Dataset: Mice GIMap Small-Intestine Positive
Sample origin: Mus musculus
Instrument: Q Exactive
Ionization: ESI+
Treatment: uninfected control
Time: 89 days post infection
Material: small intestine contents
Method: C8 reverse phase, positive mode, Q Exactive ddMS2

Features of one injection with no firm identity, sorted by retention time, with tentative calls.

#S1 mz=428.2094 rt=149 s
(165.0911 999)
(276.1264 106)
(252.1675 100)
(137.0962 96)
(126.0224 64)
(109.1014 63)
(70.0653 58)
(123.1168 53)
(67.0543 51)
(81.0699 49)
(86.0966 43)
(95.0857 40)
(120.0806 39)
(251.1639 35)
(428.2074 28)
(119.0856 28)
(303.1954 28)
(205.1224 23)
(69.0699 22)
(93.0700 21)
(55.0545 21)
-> Ion C21H34NO6S+, likely [M+H]+ of C21H33NO6S; structure open. Class: Benzopyrans. Estimated probability 0.80.
Assigned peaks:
428.2074 precursor
276.1264 C12H22NO4S+
165.0911 C10H13O2+
137.0962 C9H13O+
126.0224 C2H8NO3S+
123.1168 C9H15+
109.1014 C8H13+
95.0857 C7H11+
86.0966 C5H12N+
81.0699 C6H9+
70.0653 C4H8N+
67.0543 C5H7+
Structure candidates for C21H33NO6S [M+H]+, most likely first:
Cc1c(C)c2c(c(C)c1O)CCC(C)(CCCC(C)C(=O)NCCS(=O)(=O)O)O2 (in silico), p=18%
something else, p=82%

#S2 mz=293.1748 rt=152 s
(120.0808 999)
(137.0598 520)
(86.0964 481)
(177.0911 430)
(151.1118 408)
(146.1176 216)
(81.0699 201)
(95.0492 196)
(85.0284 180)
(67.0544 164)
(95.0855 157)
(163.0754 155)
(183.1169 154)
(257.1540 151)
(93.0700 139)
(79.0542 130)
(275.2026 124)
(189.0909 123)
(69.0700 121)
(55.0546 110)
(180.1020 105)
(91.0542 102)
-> Losses from the precursor: 2 H2O to 257.1540. By mass alone: 151.1118 C10H15O+, 146.1176 C7H16NO2+, 137.0598 C8H9O2+, 120.0808 C8H10N+, 95.0855 C7H11+, 95.0492 C6H7O+, 93.0700 C7H9+, 91.0542 C7H7+, 86.0964 C5H12N+, 85.0284 C4H5O2+, 81.0699 C6H9+, 79.0542 C6H7+, 69.0700 C5H9+, 67.0544 C5H7+, 55.0546 C4H7+. Formula: undetermined. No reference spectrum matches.

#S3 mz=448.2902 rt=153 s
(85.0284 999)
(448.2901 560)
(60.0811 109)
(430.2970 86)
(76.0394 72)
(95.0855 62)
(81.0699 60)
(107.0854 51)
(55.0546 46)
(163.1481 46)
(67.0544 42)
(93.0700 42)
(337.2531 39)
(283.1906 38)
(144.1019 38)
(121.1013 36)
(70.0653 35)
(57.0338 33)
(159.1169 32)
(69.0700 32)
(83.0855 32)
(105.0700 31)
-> Ion formula probably C22H42NO8+. Estimated probability 0.54.
Assigned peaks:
448.2901 precursor
163.1481 C12H19+
107.0854 C8H11+
95.0855 C7H11+
93.0700 C7H9+
85.0284 C4H5O2+
81.0699 C6H9+
76.0394 C2H6NO2+
67.0544 C5H7+
60.0811 C3H10N+
55.0546 C4H7+

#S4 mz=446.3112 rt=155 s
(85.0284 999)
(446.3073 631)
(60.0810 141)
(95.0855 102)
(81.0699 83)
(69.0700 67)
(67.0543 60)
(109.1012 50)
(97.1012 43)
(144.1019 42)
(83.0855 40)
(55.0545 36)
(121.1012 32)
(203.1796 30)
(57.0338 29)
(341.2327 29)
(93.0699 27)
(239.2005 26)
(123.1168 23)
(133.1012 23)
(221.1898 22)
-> Ranked ion formulas (unconfirmed): C23H44NO7+ (100% of fragment height). If C23H44NO7+: fragments: 109.1012 C8H13+, 97.1012 C7H13+, 95.0855 C7H11+, 85.0284 C4H5O2+, 81.0699 C6H9+, 69.0700 C5H9+, 67.0543 C5H7+. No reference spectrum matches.

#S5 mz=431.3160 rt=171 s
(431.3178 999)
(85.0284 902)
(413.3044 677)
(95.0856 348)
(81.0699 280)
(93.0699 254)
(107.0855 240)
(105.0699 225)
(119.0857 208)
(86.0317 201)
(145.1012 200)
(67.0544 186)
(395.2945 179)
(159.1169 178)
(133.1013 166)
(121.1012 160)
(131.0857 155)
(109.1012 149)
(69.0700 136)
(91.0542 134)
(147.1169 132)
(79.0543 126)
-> Ion formula probably C27H43O4+. Estimated probability 0.78.
Assigned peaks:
431.3178 precursor
413.3044 C27H41O3+
395.2945 C27H39O2+
159.1169 C12H15+
147.1169 C11H15+
145.1012 C11H13+
133.1013 C10H13+
131.0857 C10H11+
121.1012 C9H13+
119.0857 C9H11+
109.1012 C8H13+
107.0855 C8H11+
105.0699 C8H9+
95.0856 C7H11+
93.0699 C7H9+
91.0542 C7H7+
85.0284 C4H5O2+
81.0699 C6H9+
79.0543 C6H7+
69.0700 C5H9+
67.0544 C5H7+

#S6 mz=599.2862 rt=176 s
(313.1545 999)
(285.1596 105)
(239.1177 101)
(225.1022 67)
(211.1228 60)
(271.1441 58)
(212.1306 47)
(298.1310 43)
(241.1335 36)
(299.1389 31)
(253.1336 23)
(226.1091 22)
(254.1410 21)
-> Tentatively C=CC1=C(C)C(=Cc2[nH]c(Cc3[nH]c(C=C4NC(=O)C(C=C)=C4C)c(C)c3CCC(=O)OC)c(CCC(=O)O)c2C)NC1=O or a related isomer (C34H38N4O6, [M+H]+). Estimated probability 0.52.
Assigned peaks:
313.1545 C18H21N2O3+
285.1596 C17H21N2O2+
271.1441 C16H19N2O2+
239.1177 C15H15N2O+
225.1022 C14H13N2O+
211.1228 C14H15N2+
Structure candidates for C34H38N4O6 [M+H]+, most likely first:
C=CC1=C(C)C(=Cc2[nH]c(Cc3[nH]c(C=C4NC(=O)C(C)=C4C=C)c(C)c3CCC(=O)O)c(CCC(=O)OC)c2C)NC1=O, p=11%
C=CC1=C(C)C(=O)NC1=Cc1[nH]c(C(C)c2[nH]c(C=C3NC(=O)C(C)=C3C=C)c(C)c2CCC(=O)O)c(CCC(=O)O)c1C, p=8%
C=CC1=C(C)C(=Cc2[nH]c(Cc3[nH]c(C=C4NC(=O)C(C)=C4C=C)c(C)c3CCC(=O)OC)c(CCC(=O)O)c2C)NC1=O, p=8%
C=CC1=C(C)C(=Cc2[nH]c(Cc3[nH]c(C=C4NC(=O)C(C=C)=C4C)c(C)c3CCC(=O)OC)c(CCC(=O)O)c2C)NC1=O, p=6%
C=CC1=C(C)C(=O)NC1=Cc1[nH]c(Cc2[nH]c(C=C3NC(=O)C(C)=C3C=C)c(C)c2CCC(=O)OC)c(CCC(=O)O)c1C, p=4%
something else, p=63%

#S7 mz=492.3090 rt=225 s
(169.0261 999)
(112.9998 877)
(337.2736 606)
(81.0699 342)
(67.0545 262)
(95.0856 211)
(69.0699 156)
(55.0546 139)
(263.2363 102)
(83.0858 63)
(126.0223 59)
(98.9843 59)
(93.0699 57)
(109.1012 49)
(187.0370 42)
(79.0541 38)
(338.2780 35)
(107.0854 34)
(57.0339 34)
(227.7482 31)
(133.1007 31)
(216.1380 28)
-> Ion formula probably C24H47NO7P+. Another ion of the same compound would help confirm this. Estimated probability 0.53.
Assigned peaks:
337.2736 C21H37O3+
263.2363 C18H31O+
187.0370 C4H12O6P+
169.0261 C4H10O5P+
112.9998 CH6O4P+
109.1012 C8H13+
98.9843 H4O4P+
95.0856 C7H11+
93.0699 C7H9+
83.0858 C6H11+
81.0699 C6H9+
69.0699 C5H9+
67.0545 C5H7+
55.0546 C4H7+

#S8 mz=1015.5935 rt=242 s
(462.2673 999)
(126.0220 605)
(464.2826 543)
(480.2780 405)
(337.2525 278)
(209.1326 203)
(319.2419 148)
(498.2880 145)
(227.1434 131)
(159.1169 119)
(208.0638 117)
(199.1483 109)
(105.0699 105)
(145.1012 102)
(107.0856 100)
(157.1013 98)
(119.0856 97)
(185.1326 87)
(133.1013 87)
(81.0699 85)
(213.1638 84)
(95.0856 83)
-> By mass alone: 159.1169 C12H15+, 157.1013 C12H13+, 145.1012 C11H13+, 133.1013 C10H13+, 119.0856 C9H11+, 107.0856 C8H11+, 105.0699 C8H9+, 95.0856 C7H11+, 81.0699 C6H9+. Formula: undetermined. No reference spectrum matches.

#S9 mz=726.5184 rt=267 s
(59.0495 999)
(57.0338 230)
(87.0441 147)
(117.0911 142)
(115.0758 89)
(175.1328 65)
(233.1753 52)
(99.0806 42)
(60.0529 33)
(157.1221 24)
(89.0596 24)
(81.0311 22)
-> By mass alone: 117.0911 C6H13O2+, 115.0758 C6H11O2+, 87.0441 C4H7O2+, 59.0495 C3H7O+, 57.0338 C3H5O+. Formula: undetermined. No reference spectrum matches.

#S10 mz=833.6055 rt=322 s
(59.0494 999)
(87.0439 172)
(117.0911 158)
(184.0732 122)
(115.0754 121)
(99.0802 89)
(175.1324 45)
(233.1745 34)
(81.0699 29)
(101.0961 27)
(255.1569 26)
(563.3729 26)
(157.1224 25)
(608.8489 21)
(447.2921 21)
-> By mass alone: 117.0911 C6H13O2+, 115.0754 C6H11O2+, 99.0802 C6H11O+, 87.0439 C4H7O2+, 59.0494 C3H7O+. Formula: undetermined. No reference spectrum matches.

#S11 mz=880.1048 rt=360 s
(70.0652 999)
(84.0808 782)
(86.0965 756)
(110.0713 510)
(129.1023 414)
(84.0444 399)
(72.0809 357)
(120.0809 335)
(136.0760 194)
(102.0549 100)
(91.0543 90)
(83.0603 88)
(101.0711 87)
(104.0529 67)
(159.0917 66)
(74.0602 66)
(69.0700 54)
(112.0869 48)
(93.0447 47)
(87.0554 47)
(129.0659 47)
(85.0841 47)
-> By mass alone: 159.0917 C10H11N2+, 136.0760 C8H10NO+, 129.1023 C6H13N2O+, 120.0809 C8H10N+, 110.0713 C5H8N3+, 102.0549 C4H8NO2+, 101.0711 C4H9N2O+, 91.0543 C7H7+, 86.0965 C5H12N+, 84.0808 C5H10N+, 84.0444 C4H6NO+, 83.0603 C4H7N2+, 74.0602 C3H8NO+, 72.0809 C4H10N+, 70.0652 C4H8N+, 69.0700 C5H9+. Formula: undetermined. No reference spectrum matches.

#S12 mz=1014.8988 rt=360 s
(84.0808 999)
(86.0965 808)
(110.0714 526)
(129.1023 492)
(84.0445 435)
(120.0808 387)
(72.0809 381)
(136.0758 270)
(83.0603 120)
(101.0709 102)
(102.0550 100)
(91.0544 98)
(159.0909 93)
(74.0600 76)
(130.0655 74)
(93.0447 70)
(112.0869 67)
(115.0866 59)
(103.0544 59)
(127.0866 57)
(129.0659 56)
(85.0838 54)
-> By mass alone: 136.0758 C8H10NO+, 130.0655 C9H8N+, 129.1023 C6H13N2O+, 129.0659 C5H9N2O2+, 127.0866 C6H11N2O+, 120.0808 C8H10N+, 115.0866 C5H11N2O+, 112.0869 C5H10N3+, 110.0714 C5H8N3+, 103.0544 C8H7+, 102.0550 C4H8NO2+, 101.0709 C4H9N2O+, 93.0447 C5H5N2+, 91.0544 C7H7+, 86.0965 C5H12N+, 84.0808 C5H10N+, 84.0445 C4H6NO+, 83.0603 C4H7N2+, 74.0600 C3H8NO+, 72.0809 C4H10N+. Formula: undetermined. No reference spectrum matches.

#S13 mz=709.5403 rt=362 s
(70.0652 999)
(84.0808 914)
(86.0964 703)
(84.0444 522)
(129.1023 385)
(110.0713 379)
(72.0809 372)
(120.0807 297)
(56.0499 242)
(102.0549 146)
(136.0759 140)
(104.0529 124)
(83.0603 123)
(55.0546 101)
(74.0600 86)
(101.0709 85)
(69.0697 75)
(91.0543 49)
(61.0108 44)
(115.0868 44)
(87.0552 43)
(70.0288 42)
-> By mass alone: 136.0759 C8H10NO+, 129.1023 C6H13N2O+, 120.0807 C8H10N+, 110.0713 C5H8N3+, 102.0549 C4H8NO2+, 101.0709 C4H9N2O+, 86.0964 C5H12N+, 84.0808 C5H10N+, 84.0444 C4H6NO+, 83.0603 C4H7N2+, 74.0600 C3H8NO+, 72.0809 C4H10N+, 70.0652 C4H8N+, 69.0697 C5H9+, 56.0499 C3H6N+, 55.0546 C4H7+. Formula: undetermined. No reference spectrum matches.

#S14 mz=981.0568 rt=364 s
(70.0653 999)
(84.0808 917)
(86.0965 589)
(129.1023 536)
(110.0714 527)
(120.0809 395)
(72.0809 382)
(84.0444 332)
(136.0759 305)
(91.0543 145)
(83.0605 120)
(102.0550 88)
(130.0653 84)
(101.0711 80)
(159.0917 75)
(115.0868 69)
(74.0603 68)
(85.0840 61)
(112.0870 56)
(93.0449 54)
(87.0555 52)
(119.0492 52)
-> By mass alone: 159.0917 C10H11N2+, 136.0759 C8H10NO+, 130.0653 C9H8N+, 129.1023 C6H13N2O+, 120.0809 C8H10N+, 115.0868 C5H11N2O+, 112.0870 C5H10N3+, 110.0714 C5H8N3+, 102.0550 C4H8NO2+, 101.0711 C4H9N2O+, 93.0449 C5H5N2+, 91.0543 C7H7+, 87.0555 C3H7N2O+, 86.0965 C5H12N+, 84.0808 C5H10N+, 84.0444 C4H6NO+, 83.0605 C4H7N2+, 74.0603 C3H8NO+, 72.0809 C4H10N+, 70.0653 C4H8N+. Formula: undetermined. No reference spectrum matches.

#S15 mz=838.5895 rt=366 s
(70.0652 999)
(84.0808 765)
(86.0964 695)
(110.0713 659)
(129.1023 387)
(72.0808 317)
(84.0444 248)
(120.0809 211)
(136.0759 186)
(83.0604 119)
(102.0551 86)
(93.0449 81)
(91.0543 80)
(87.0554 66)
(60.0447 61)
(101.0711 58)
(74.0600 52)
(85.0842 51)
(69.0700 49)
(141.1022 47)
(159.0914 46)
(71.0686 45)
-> By mass alone: 136.0759 C8H10NO+, 129.1023 C6H13N2O+, 120.0809 C8H10N+, 110.0713 C5H8N3+, 102.0551 C4H8NO2+, 101.0711 C4H9N2O+, 93.0449 C5H5N2+, 91.0543 C7H7+, 87.0554 C3H7N2O+, 86.0964 C5H12N+, 84.0808 C5H10N+, 84.0444 C4H6NO+, 83.0604 C4H7N2+, 74.0600 C3H8NO+, 72.0808 C4H10N+, 70.0652 C4H8N+, 60.0447 C2H6NO+. Formula: undetermined. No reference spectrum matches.

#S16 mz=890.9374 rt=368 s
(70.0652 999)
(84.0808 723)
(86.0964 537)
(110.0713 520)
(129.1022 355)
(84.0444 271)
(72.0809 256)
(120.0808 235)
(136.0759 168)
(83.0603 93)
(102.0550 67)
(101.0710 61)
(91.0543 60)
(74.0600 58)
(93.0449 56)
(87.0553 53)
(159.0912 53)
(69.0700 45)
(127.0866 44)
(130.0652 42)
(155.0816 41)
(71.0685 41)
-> By mass alone: 136.0759 C8H10NO+, 129.1022 C6H13N2O+, 120.0808 C8H10N+, 110.0713 C5H8N3+, 102.0550 C4H8NO2+, 101.0710 C4H9N2O+, 93.0449 C5H5N2+, 91.0543 C7H7+, 87.0553 C3H7N2O+, 86.0964 C5H12N+, 84.0808 C5H10N+, 84.0444 C4H6NO+, 83.0603 C4H7N2+, 74.0600 C3H8NO+, 72.0809 C4H10N+, 70.0652 C4H8N+. Formula: undetermined. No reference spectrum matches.

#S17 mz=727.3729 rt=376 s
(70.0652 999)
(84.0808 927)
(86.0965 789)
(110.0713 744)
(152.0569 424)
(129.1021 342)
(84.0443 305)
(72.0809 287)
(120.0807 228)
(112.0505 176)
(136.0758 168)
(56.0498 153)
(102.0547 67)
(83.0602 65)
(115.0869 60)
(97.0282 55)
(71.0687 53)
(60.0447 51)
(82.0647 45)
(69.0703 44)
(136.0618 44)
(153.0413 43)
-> By mass alone: 136.0758 C8H10NO+, 129.1021 C6H13N2O+, 120.0807 C8H10N+, 115.0869 C5H11N2O+, 112.0505 C4H6N3O+, 110.0713 C5H8N3+, 102.0547 C4H8NO2+, 97.0282 C5H5O2+, 86.0965 C5H12N+, 84.0808 C5H10N+, 84.0443 C4H6NO+, 83.0602 C4H7N2+, 72.0809 C4H10N+, 70.0652 C4H8N+, 60.0447 C2H6NO+, 56.0498 C3H6N+. Formula: undetermined. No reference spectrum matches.

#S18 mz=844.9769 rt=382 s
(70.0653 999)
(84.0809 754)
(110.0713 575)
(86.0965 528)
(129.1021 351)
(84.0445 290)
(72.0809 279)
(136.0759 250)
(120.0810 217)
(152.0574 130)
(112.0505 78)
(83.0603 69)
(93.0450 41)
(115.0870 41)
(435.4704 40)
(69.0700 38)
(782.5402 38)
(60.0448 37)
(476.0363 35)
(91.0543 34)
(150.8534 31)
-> By mass alone: 136.0759 C8H10NO+, 129.1021 C6H13N2O+, 120.0810 C8H10N+, 112.0505 C4H6N3O+, 110.0713 C5H8N3+, 86.0965 C5H12N+, 84.0809 C5H10N+, 84.0445 C4H6NO+, 83.0603 C4H7N2+, 72.0809 C4H10N+, 70.0653 C4H8N+. Formula: undetermined. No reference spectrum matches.

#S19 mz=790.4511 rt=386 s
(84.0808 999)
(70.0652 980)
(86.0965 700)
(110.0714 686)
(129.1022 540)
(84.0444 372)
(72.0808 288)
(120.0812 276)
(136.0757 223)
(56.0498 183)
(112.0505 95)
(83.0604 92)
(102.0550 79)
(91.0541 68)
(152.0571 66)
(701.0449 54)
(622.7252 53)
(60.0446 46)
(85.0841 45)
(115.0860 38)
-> By mass alone: 136.0757 C8H10NO+, 129.1022 C6H13N2O+, 120.0812 C8H10N+, 112.0505 C4H6N3O+, 110.0714 C5H8N3+, 102.0550 C4H8NO2+, 91.0541 C7H7+, 86.0965 C5H12N+, 84.0808 C5H10N+, 84.0444 C4H6NO+, 83.0604 C4H7N2+, 72.0808 C4H10N+, 70.0652 C4H8N+, 56.0498 C3H6N+. Formula: undetermined. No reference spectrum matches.

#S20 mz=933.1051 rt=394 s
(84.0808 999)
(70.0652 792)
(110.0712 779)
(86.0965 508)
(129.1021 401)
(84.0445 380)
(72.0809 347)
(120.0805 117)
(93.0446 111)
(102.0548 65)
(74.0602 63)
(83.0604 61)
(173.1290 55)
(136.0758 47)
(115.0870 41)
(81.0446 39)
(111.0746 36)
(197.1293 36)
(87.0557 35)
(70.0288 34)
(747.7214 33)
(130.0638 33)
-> By mass alone: 173.1290 C8H17N2O2+, 129.1021 C6H13N2O+, 120.0805 C8H10N+, 110.0712 C5H8N3+, 102.0548 C4H8NO2+, 93.0446 C5H5N2+, 86.0965 C5H12N+, 84.0808 C5H10N+, 84.0445 C4H6NO+, 83.0604 C4H7N2+, 74.0602 C3H8NO+, 72.0809 C4H10N+, 70.0652 C4H8N+. Formula: undetermined. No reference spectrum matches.

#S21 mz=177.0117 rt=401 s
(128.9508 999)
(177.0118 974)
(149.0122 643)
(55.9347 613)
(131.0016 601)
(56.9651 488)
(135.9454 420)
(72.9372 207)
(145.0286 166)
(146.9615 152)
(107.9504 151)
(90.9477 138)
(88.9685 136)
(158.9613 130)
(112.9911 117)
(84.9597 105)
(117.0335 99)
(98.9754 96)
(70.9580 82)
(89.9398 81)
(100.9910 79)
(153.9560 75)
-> The ion is C8H5N2OS+. Possibly formed in the source. Some main peaks are unassigned, so the spectrum may be mixed.

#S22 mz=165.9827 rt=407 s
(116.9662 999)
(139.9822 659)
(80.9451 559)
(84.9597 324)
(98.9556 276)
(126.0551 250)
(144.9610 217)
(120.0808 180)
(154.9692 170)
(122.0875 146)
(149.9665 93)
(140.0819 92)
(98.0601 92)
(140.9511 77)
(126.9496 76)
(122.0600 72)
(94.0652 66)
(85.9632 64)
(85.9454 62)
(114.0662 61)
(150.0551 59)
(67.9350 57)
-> Formula: undetermined. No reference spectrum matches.

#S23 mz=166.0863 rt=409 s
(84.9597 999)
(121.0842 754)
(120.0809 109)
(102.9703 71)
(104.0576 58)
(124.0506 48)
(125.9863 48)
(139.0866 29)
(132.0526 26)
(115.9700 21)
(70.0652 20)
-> Ion formula probably C9H12NO2+. Some main peaks are unassigned, so the spectrum may be mixed.
